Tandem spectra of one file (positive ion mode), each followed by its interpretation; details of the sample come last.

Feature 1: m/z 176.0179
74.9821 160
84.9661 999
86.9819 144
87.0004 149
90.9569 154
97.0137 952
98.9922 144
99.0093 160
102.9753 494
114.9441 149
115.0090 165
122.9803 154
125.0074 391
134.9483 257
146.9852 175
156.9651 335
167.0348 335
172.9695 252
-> Unassigned. Observed at 119 s.

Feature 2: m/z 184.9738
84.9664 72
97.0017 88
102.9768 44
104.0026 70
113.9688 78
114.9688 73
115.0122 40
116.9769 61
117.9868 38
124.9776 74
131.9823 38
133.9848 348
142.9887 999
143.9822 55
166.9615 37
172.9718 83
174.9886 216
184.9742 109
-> Likely inorganic or metal-containing ion. Confidence 0.80. Observed at 118 s.

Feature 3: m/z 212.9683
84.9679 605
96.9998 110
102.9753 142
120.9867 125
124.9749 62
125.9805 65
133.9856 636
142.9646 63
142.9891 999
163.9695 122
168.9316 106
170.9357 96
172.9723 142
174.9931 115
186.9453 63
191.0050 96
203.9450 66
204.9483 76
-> Likely inorganic or metal-containing ion. Confidence 0.80. Observed at 114 s.

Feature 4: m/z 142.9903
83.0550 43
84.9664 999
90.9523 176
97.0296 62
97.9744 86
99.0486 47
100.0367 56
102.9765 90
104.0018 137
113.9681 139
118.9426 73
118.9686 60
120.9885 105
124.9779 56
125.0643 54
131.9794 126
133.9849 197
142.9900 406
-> Likely inorganic or metal-containing ion. A better scan would help confirm this. Confidence 0.78. Observed at 118 s.

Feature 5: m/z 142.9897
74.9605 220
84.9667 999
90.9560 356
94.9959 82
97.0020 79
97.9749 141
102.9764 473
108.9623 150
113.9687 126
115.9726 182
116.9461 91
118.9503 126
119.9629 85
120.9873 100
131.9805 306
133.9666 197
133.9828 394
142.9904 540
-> Likely inorganic or metal-containing ion. Confidence 0.80. Observed at 115 s.

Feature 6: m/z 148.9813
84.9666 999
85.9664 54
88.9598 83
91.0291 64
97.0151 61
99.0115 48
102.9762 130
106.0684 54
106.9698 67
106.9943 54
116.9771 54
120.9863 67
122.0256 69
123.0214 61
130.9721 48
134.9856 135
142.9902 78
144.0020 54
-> Likely inorganic or metal-containing ion. A better scan would help confirm this. Confidence 0.77. Observed at 117 s.

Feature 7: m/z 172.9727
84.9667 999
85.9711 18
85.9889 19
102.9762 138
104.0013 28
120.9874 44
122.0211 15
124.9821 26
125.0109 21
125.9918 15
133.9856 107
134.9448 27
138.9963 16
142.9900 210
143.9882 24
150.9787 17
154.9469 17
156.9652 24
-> Likely inorganic or metal-containing ion. Confidence 0.80. Observed at 118 s.

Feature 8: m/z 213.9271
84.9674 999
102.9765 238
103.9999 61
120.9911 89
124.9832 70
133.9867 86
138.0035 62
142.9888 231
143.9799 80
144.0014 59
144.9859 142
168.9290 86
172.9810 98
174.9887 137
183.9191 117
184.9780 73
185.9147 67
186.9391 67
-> Likely inorganic or metal-containing ion. A better scan would help confirm this. Confidence 0.78. Observed at 119 s.

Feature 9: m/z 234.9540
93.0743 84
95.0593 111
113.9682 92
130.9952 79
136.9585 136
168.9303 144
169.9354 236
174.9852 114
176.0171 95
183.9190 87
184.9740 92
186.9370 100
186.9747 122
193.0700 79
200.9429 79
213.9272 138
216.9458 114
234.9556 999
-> Losses from the precursor: H2O to 216.9458. Observed at 112 s.

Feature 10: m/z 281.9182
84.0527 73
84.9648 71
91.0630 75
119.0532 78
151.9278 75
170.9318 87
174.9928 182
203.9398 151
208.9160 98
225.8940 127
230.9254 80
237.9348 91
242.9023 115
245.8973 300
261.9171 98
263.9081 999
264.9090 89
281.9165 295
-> Losses from the precursor: H2O to 263.9081, 2 H2O to 245.8973. Observed at 116 s.

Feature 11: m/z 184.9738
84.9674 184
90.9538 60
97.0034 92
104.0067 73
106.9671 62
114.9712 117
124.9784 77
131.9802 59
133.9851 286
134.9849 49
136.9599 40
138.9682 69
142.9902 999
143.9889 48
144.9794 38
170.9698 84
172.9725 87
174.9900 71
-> Likely inorganic or metal-containing ion. Confidence 0.80. Observed at 115 s.

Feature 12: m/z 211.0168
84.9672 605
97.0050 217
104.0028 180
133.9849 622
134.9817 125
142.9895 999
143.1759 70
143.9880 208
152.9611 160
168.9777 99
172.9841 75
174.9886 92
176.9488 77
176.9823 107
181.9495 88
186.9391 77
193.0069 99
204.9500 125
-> Likely inorganic or metal-containing ion. Confidence 0.80. Observed at 112 s.

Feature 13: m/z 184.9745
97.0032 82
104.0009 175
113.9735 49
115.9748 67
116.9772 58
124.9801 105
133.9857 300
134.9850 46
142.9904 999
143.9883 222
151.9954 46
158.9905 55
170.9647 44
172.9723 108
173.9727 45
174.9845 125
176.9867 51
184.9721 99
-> Likely inorganic or metal-containing ion. Confidence 0.80. Observed at 117 s.

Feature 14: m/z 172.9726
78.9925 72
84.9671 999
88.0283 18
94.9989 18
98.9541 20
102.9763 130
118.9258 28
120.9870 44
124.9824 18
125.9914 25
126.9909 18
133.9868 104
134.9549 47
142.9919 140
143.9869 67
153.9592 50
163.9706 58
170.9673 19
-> Likely inorganic or metal-containing ion. Confidence 0.80. Observed at 117 s.

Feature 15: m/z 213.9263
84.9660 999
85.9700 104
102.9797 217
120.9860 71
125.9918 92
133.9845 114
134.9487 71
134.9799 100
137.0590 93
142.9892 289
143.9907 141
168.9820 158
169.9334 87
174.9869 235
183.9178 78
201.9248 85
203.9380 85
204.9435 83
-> Likely inorganic or metal-containing ion. A better scan would help confirm this. Confidence 0.78. Observed at 113 s.

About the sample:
Source: Mus musculus
Acquired on: impact
Treatment: Leishmania major infection
Material: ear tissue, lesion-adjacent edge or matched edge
Extract: aqueous (50% methanol)
Time: 8 weeks post-infection
Project: Leishmania major ear infection Apr 2017
